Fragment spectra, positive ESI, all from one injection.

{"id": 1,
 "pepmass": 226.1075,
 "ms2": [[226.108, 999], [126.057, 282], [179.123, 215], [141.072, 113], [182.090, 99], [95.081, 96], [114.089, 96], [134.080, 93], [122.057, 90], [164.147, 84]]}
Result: Tentative composition C11H16NO4+. A better scan would help confirm this. Retention time: 206 s.

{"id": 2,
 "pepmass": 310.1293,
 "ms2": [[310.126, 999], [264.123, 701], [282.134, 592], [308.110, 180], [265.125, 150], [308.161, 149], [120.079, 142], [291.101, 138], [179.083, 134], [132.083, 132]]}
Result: Losses from the precursor: CO to 282.134, CH2O2 to 264.123. Candidate ion formulas, none certain: C15H20NO6+, score 0.85. Top candidate: [M+H]+ of C15H19NO6. If C15H20NO6+: main product ions: 282.134 C14H20NO5+, 264.123 C14H18NO4+. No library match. Retention time: 208 s.

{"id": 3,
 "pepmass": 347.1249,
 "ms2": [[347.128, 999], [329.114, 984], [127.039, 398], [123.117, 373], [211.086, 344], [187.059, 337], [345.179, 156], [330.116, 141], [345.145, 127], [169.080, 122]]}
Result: Losses from the precursor: H2O to 329.114. Low-mass fragments fit 123.117 C9H15+. Candidate ion formulas, none certain: C13H25NaO7P+, score 0.32. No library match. Retention time: 207 s.

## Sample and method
Source: Mus musculus
Instrument: maXis
Study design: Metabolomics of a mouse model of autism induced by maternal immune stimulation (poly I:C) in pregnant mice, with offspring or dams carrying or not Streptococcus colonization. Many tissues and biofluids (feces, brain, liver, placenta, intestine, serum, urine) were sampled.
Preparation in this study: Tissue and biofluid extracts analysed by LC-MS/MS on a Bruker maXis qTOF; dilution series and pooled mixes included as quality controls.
Run details: treatment: poly I:C, no Streptococcus; material: liver
Project: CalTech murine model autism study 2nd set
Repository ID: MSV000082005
